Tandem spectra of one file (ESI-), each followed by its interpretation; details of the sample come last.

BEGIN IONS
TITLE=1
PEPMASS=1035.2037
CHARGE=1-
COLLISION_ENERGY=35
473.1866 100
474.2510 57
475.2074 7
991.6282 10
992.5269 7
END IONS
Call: Best ion formula, uncertain: C48H43O26-. Retention 3012 s.

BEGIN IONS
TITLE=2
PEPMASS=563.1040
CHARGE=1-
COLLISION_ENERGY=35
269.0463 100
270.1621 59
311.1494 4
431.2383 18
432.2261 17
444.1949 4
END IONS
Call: Ranked ion formulas (unconfirmed): C17H29N2O15P2- (score 0.15, explains 53%). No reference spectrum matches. Retention 3014 s.

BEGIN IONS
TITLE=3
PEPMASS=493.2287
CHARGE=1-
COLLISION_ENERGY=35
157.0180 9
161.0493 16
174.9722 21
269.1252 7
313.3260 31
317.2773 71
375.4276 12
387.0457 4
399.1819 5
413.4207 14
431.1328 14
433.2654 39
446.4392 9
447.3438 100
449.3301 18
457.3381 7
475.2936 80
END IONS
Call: Best ion formula, uncertain: C22H37O12-. Some main peaks are unassigned, so the spectrum may be mixed. Retention 3026 s.

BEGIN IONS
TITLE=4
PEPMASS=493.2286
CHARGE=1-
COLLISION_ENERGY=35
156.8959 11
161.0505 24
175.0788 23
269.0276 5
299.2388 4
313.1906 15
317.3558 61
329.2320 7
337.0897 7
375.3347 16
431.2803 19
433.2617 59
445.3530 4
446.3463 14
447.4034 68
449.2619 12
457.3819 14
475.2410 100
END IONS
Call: Best ion formula, uncertain: C22H37O12-. Some main peaks are unassigned, so the spectrum may be mixed. Retention 3026 s.

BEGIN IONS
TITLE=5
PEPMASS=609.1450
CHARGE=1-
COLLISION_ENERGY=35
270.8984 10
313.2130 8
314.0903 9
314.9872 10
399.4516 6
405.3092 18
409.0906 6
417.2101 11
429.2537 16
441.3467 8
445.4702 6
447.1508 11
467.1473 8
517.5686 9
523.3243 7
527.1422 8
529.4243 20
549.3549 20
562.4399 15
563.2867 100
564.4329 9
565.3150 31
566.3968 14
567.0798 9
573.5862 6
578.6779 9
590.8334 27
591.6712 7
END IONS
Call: Best ion formula, uncertain: C27H29O16-. Some main peaks are unassigned, so the spectrum may be mixed. Retention 3027 s.

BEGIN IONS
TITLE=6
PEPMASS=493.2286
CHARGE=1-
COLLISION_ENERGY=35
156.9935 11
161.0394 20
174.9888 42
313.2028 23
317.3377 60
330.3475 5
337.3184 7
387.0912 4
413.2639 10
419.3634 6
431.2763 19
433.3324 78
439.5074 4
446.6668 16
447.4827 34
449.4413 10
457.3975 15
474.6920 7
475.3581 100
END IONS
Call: Best ion formula, uncertain: C22H37O12-. This scan alone may not settle the call. Some main peaks are unassigned, so the spectrum may be mixed. Retention 3029 s.

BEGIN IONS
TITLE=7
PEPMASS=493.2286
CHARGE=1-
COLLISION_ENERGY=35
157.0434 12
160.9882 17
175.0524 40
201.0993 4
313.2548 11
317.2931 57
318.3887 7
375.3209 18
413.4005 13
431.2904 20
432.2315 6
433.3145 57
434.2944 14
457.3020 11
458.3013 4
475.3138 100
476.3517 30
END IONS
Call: Best ion formula, uncertain: C22H37O12-. This scan alone may not settle the call. Some main peaks are unassigned, so the spectrum may be mixed. Retention 3029 s.

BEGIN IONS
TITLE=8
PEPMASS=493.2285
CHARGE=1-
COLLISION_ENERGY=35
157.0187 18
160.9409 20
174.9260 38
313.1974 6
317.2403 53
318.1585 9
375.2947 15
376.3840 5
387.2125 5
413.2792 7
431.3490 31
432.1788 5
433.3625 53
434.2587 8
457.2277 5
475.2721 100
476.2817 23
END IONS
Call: Best ion formula, uncertain: C22H37O12-. This scan alone may not settle the call. Some main peaks are unassigned, so the spectrum may be mixed. Retention 3031 s.

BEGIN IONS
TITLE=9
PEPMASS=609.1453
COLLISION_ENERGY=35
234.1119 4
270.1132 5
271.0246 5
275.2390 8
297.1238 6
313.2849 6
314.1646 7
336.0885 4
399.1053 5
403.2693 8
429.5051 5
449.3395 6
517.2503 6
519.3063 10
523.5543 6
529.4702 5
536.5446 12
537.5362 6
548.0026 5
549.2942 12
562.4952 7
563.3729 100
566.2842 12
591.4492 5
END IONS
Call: Composition C27H29O16-; not identified further. Some main peaks are unassigned, so the spectrum may be mixed. Retention 3031 s.

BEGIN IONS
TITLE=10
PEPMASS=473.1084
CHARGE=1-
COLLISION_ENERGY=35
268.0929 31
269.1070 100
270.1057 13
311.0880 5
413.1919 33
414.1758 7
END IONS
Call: Composition C23H21O11-; not identified further. This scan alone may not settle the call. Some main peaks are unassigned, so the spectrum may be mixed. Retention 3033 s.

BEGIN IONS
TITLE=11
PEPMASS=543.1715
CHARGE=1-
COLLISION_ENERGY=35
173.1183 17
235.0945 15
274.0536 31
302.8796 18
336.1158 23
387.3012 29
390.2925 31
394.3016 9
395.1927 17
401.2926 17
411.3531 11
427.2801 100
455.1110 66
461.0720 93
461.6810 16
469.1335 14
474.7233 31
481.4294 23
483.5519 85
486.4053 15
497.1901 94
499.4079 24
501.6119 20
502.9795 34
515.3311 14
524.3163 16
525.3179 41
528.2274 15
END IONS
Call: Best ion formula, uncertain: C24H31O14-. Some main peaks are unassigned, so the spectrum may be mixed. Retention 3037 s.

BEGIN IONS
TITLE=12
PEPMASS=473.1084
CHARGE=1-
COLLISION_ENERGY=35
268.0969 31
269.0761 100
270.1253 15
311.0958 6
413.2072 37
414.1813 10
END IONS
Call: Composition C23H21O11-; not identified further. This scan alone may not settle the call. Some main peaks are unassigned, so the spectrum may be mixed. Retention 3037 s.

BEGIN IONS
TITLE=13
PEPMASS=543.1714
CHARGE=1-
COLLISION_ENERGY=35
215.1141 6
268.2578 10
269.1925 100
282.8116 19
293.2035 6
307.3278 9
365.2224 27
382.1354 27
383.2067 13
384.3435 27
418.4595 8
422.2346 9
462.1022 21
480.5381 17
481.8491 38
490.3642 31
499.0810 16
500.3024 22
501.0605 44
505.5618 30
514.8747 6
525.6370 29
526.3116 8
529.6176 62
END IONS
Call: Best ion formula, uncertain: C24H31O14-. Some main peaks are unassigned, so the spectrum may be mixed. Retention 3042 s.

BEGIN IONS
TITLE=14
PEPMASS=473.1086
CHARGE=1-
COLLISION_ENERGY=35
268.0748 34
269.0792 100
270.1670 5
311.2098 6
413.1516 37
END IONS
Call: Composition C23H21O11-; not identified further. This scan alone may not settle the call. Some main peaks are unassigned, so the spectrum may be mixed. Retention 3046 s.

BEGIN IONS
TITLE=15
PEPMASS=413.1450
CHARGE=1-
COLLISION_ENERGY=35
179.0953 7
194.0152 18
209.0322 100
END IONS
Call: Best ion formula, uncertain: C19H25O10-. This scan alone may not settle the call. Retention 3065 s.

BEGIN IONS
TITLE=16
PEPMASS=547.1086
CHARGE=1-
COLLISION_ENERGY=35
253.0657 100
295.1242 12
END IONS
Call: Ranked ion formulas (unconfirmed): C29H25O7P2- (score 0.10, explains 74%). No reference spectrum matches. Retention 3065 s.

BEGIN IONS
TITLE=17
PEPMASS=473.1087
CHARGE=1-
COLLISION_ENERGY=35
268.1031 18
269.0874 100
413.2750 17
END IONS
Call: Composition C23H21O11-; not identified further. This scan alone may not settle the call. Retention 3065 s.

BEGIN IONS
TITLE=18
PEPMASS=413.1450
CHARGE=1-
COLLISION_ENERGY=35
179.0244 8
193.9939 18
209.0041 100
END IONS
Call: Best ion formula, uncertain: C19H25O10-. This scan alone may not settle the call. Some main peaks are unassigned, so the spectrum may be mixed. Retention 3067 s.

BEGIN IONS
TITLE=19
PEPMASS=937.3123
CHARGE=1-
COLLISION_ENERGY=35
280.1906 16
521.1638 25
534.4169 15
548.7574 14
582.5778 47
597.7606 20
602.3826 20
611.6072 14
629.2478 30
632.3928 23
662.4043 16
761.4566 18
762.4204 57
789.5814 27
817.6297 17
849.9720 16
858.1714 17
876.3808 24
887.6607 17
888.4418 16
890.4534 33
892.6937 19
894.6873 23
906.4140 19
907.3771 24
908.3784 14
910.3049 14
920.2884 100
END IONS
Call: Mass differences fit NH3 to 920.2884, HCN to 910.3049. Formula: undetermined. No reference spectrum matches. Retention 3068 s.

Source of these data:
Listed for the study as a whole: Petroselinum crispum, blank sample
Acquired on: LTQ-FT (Thermo Fisher Scientific)
This injection: tissue: root; organism: Petroselinum crispum; cultivar: Paramount; treatment: cultivation shelf grown, 34S labeled
Dataset: LC-MS analysis of parsley
Repository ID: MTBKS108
